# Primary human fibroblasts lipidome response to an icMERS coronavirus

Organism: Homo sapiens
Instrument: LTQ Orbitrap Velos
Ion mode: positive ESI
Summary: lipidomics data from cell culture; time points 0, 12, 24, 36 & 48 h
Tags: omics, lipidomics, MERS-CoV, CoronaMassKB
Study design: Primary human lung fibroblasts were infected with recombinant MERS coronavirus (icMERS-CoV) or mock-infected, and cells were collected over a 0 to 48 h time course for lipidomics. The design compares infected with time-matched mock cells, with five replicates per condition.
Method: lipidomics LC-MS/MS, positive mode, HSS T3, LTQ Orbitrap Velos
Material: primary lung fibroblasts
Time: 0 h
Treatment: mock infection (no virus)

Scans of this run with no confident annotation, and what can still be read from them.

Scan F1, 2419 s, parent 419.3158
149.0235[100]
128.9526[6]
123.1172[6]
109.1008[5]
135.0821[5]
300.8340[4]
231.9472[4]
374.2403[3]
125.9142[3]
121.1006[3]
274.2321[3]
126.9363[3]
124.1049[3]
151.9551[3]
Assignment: The ion is C26H43O4+. Likely class: Benzene and substituted derivatives. This scan alone may not settle the call. Estimated probability 0.98.
Peak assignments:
m/z 109.1008 C8H13+
m/z 123.1172 C9H15+
m/z 149.0235 C8H5O3+
Chance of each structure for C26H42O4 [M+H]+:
Diisononyl phthalate, CC(C)CCCCCCOC(=O)c1ccccc1C(=O)OCCCCCCC(C)C (0.29)
Octyl decyl phthalate, CCCCCCCCCCOC(=O)c1ccccc1C(=O)OCCCCCCCC (0.04)
2-O-(5-methylhexyl) 1-O-undecyl benzene-1,2-dicarboxylate, CCCCCCCCCCCOC(=O)c1ccccc1C(=O)OCCCCC(C)C (0.03)
1-O-dodecyl 2-O-(4-methylpentyl) benzene-1,2-dicarboxylate, CCCCCCCCCCCCOC(=O)c1ccccc1C(=O)OCCCC(C)C (0.03)
2-O-butan-2-yl 1-O-tetradecyl benzene-1,2-dicarboxylate, CCCCCCCCCCCCCCOC(=O)c1ccccc1C(=O)OC(C)CC (0.03)
something else (0.58)

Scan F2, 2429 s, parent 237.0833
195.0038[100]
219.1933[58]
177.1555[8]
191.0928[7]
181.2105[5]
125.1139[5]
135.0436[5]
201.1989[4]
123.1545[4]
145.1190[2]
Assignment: Reads as calcium adduct ion (CaC8H21O3S+). This scan alone may not settle the call. Estimated probability 0.91.

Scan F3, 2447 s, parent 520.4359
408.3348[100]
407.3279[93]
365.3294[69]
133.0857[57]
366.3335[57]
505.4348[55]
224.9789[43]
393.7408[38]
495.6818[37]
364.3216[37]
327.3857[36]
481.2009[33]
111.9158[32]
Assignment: Best ion formula, uncertain: C32H58NO4+. This scan alone may not settle the call.

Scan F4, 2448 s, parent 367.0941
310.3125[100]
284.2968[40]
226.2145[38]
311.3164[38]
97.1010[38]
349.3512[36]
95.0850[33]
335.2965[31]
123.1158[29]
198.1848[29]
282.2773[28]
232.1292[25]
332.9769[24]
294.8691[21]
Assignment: By mass alone: 97.1010 C7H13+, 95.0850 C7H11+.

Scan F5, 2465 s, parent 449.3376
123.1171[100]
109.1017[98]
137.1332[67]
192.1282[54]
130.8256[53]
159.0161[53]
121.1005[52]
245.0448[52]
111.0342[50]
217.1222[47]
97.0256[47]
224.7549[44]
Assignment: Best ion formula, uncertain: C26H45N2O4+. Estimated probability 0.72.
Peak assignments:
m/z 109.1017 C8H13+
m/z 121.1005 C9H13+
m/z 123.1171 C9H15+
m/z 137.1332 C10H17+
m/z 217.1222 C14H17O2+

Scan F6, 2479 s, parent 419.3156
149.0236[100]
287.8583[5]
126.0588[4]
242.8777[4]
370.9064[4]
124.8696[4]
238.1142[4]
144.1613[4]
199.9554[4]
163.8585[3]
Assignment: C26H43O4+; most likely C26H42O4 as [M+H]+. No structure assigned. Likely class: Benzene and substituted derivatives. Estimated probability 0.74.
Peak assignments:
m/z 149.0236 C8H5O3+
Chance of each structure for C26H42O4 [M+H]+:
Diisononyl phthalate, CC(C)CCCCCCOC(=O)c1ccccc1C(=O)OCCCCCCC(C)C (0.21)
Octyl decyl phthalate, CCCCCCCCCCOC(=O)c1ccccc1C(=O)OCCCCCCCC (0.05)
2-O-(5-methylhexyl) 1-O-undecyl benzene-1,2-dicarboxylate, CCCCCCCCCCCOC(=O)c1ccccc1C(=O)OCCCCC(C)C (0.04)
1-O-dodecyl 2-O-(4-methylpentyl) benzene-1,2-dicarboxylate, CCCCCCCCCCCCOC(=O)c1ccccc1C(=O)OCCCC(C)C (0.03)
Dinonyl phthalate, CCCCCCCCCOC(=O)c1ccccc1C(=O)OCCCCCCCCC (0.03)
something else (0.64)

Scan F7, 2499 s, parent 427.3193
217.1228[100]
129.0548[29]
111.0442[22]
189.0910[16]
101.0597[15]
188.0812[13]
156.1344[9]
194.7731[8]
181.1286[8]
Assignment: Candidate ion formulas, none certain: C28H43O3+ (score 0.36, explains 69%); C26H44NaO3+ (score 0.15, explains 78%). By mass alone: 129.0548 C6H9O3+, 111.0442 C6H7O2+.

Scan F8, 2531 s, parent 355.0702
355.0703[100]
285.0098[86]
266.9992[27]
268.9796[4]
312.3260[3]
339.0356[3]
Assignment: Likely siloxane background ion. Estimated probability 0.95.

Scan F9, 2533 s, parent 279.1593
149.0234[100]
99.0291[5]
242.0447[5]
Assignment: C16H23O4+; most likely C16H22O4 as [M+H]+. No structure assigned. Estimated probability 0.78.
Peak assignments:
m/z 149.0234 C8H5O3+
Chance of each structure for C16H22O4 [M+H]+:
Diisobutyl phthalate, CC(C)COC(=O)c1ccccc1C(=O)OCC(C)C (0.30)
Dibutyl phthalate, CCCCOC(=O)c1ccccc1C(=O)OCCCC (0.07)
Octyl hydrogen phthalate, CCCCCCCCOC(=O)c1ccccc1C(=O)O (0.06)
something else (0.57)

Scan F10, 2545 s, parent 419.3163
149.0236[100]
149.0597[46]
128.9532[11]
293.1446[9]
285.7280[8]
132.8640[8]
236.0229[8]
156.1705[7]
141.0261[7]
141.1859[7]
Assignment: C26H43O4+; most likely C26H42O4 as [M+H]+. No structure assigned. Estimated probability 0.74.
Peak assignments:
m/z 149.0236 C8H5O3+
m/z 149.0597 C9H9O2+
Chance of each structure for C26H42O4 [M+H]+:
Diisononyl phthalate, CC(C)CCCCCCOC(=O)c1ccccc1C(=O)OCCCCCCC(C)C (0.18)
Octyl decyl phthalate, CCCCCCCCCCOC(=O)c1ccccc1C(=O)OCCCCCCCC (0.04)
2-O-(5-methylhexyl) 1-O-undecyl benzene-1,2-dicarboxylate, CCCCCCCCCCCOC(=O)c1ccccc1C(=O)OCCCCC(C)C (0.03)
something else (0.75)

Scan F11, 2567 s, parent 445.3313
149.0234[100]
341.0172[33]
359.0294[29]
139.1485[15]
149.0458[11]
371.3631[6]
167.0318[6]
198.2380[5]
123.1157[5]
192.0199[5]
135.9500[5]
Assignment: C28H45O4+; most likely C28H44O4 as [M+H]+. No structure assigned. Estimated probability 0.82.
Peak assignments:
m/z 139.1485 C10H19+
m/z 149.0234 C8H5O3+
Chance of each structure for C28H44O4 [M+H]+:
CCCCCCC=CCCOC(=O)c1ccccc1C(=O)OCCCCCCCCCC (in silico) (0.11)
something else (0.89)

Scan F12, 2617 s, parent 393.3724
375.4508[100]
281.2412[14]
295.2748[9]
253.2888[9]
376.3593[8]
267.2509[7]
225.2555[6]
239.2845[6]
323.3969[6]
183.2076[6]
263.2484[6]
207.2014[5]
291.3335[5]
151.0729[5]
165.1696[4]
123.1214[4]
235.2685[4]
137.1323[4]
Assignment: Best ion formula, uncertain: C26H49O2+. This scan alone may not settle the call. Much of the strong signal is not assigned to this ion.

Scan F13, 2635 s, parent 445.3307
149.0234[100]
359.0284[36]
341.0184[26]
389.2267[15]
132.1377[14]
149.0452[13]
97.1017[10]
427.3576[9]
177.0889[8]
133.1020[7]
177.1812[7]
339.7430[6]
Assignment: By mass alone: 133.1020 C10H13+, 132.1377 C7H18NO+, 97.1017 C7H13+.

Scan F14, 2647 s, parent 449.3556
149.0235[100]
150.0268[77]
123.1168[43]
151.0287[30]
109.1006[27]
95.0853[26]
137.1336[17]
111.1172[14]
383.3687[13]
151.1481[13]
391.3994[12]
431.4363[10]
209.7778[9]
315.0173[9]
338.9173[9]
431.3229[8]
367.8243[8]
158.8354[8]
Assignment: By mass alone: 151.1481 C11H19+, 123.1168 C9H15+, 111.1172 C8H15+, 109.1006 C8H13+, 95.0853 C7H11+.

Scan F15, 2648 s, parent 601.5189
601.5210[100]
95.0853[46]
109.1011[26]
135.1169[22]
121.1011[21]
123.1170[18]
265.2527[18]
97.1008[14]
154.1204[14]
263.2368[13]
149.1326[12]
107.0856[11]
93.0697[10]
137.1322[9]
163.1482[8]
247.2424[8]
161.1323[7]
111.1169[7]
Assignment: C39H69O4+; most likely C39H70O5 as [M+H-H2O]+. No structure assigned. Estimated probability 0.81.
Peak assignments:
m/z 93.0697 C7H9+
m/z 95.0853 C7H11+
m/z 97.1008 C7H13+
m/z 107.0856 C8H11+
m/z 109.1011 C8H13+
m/z 111.1169 C8H15+
m/z 121.1011 C9H13+
m/z 123.1170 C9H15+
m/z 135.1169 C10H15+
m/z 137.1322 C10H17+
m/z 149.1326 C11H17+
m/z 161.1323 C12H17+
m/z 163.1482 C12H19+
m/z 247.2424 C18H31+
m/z 263.2368 C18H31O+
m/z 265.2527 C18H33O+
m/z 601.5210 C39H69O4+ (precursor)

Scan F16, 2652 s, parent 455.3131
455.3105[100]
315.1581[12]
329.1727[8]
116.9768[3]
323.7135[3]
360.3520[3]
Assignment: C27H44NaO4+; most likely C27H44O4 as [M+Na]+. No structure assigned. Estimated probability 0.71.
Peak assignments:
m/z 315.1581 C17H24NaO4+
m/z 329.1727 C18H26NaO4+
m/z 455.3105 C27H44NaO4+ (precursor)
Chance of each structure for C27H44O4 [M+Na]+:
CC(C)CCCCCCCOC(=O)c1ccccc1C(=O)OCCCCCCC(C)C (0.05)
2-O-(8-methylnonyl) 1-O-nonyl benzene-1,2-dicarboxylate, CCCCCCCCCOC(=O)c1ccccc1C(=O)OCCCCCCCC(C)C (0.04)
CC(CCCOC(=O)c1ccccc1C(=O)OCCC(C)CC(C)(C)C)CC(C)(C)C (in silico) (0.03)
something else (0.88)

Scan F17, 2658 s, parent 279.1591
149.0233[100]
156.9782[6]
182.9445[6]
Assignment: C16H23O4+; most likely C16H22O4 as [M+H]+. No structure assigned. Estimated probability 0.78.
Peak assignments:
m/z 149.0233 C8H5O3+
Chance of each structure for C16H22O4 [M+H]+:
Dibutyl phthalate, CCCCOC(=O)c1ccccc1C(=O)OCCCC (0.30)
Diisobutyl phthalate, CC(C)COC(=O)c1ccccc1C(=O)OCC(C)C (0.07)
Octyl hydrogen phthalate, CCCCCCCCOC(=O)c1ccccc1C(=O)O (0.07)
2-Methyl butyl propyl phthalate, CCCOC(=O)c1ccccc1C(=O)OCC(C)CC (0.03)
something else (0.53)

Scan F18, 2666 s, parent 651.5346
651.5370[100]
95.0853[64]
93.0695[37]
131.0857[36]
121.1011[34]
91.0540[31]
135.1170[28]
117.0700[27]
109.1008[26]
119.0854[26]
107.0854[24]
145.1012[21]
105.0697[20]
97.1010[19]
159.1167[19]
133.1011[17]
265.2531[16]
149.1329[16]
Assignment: C43H71O4+; most likely C43H72O5 as [M+H-H2O]+. No structure assigned. Estimated probability 0.89.
Peak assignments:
m/z 91.0540 C7H7+
m/z 93.0695 C7H9+
m/z 95.0853 C7H11+
m/z 97.1010 C7H13+
m/z 105.0697 C8H9+
m/z 107.0854 C8H11+
m/z 109.1008 C8H13+
m/z 117.0700 C9H9+
m/z 119.0854 C9H11+
m/z 121.1011 C9H13+
m/z 131.0857 C10H11+
m/z 133.1011 C10H13+
m/z 135.1170 C10H15+
m/z 145.1012 C11H13+
m/z 149.1329 C11H17+
m/z 159.1167 C12H15+
m/z 265.2531 C18H33O+
m/z 651.5370 C43H71O4+ (precursor)

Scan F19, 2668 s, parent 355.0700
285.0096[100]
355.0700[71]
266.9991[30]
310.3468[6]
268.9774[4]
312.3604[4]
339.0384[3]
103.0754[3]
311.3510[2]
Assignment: Likely siloxane background ion. Estimated probability 0.95.

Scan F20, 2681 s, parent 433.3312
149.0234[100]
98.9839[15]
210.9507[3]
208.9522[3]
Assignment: Best ion formula, uncertain: C27H45O4+. Estimated probability 0.58.
Peak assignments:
m/z 149.0234 C8H5O3+
Chance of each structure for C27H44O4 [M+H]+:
2-O-decyl 1-O-nonyl benzene-1,2-dicarboxylate, CCCCCCCCCCOC(=O)c1ccccc1C(=O)OCCCCCCCCC (0.16)
something else (0.84)

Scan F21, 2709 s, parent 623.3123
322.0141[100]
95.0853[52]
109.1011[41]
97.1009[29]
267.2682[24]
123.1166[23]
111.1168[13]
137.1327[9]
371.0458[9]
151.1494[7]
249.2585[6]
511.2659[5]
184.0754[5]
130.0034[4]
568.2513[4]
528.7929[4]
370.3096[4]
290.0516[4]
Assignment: By mass alone: 137.1327 C10H17+, 123.1166 C9H15+, 111.1168 C8H15+, 109.1011 C8H13+, 97.1009 C7H13+, 95.0853 C7H11+.

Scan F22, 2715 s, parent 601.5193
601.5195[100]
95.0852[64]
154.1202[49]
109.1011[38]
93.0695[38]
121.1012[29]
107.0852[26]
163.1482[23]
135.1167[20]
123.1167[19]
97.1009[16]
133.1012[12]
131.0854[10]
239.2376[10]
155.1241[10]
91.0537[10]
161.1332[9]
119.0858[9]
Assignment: Best ion formula, uncertain: C39H69O4+.
Peak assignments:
m/z 91.0537 C7H7+
m/z 93.0695 C7H9+
m/z 95.0852 C7H11+
m/z 97.1009 C7H13+
m/z 107.0852 C8H11+
m/z 109.1011 C8H13+
m/z 119.0858 C9H11+
m/z 121.1012 C9H13+
m/z 123.1167 C9H15+
m/z 131.0854 C10H11+
m/z 133.1012 C10H13+
m/z 135.1167 C10H15+
m/z 161.1332 C12H17+
m/z 163.1482 C12H19+
m/z 239.2376 C16H31O+
m/z 601.5195 C39H69O4+ (precursor)

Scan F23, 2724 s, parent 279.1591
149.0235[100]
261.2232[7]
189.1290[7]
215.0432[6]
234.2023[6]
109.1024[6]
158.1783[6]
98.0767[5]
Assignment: C16H23O4+; most likely C16H22O4 as [M+H]+. No structure assigned. Likely class: Benzene and substituted derivatives. This scan alone may not settle the call. Estimated probability 0.83.
Peak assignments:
m/z 149.0235 C8H5O3+
Chance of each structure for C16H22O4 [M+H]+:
Dibutyl phthalate, CCCCOC(=O)c1ccccc1C(=O)OCCCC (0.30)
Diisobutyl phthalate, CC(C)COC(=O)c1ccccc1C(=O)OCC(C)C (0.07)
Octyl hydrogen phthalate, CCCCCCCCOC(=O)c1ccccc1C(=O)O (0.05)
something else (0.58)

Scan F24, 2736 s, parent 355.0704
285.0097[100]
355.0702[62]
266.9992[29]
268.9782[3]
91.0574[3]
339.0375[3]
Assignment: Likely siloxane background ion. Estimated probability 0.95.

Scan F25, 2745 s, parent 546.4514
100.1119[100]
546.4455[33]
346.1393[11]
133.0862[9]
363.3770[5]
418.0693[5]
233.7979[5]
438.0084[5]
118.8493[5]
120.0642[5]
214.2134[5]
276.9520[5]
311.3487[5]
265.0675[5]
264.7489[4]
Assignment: By mass alone: 133.0862 C6H13O3+, 100.1119 C6H14N+.
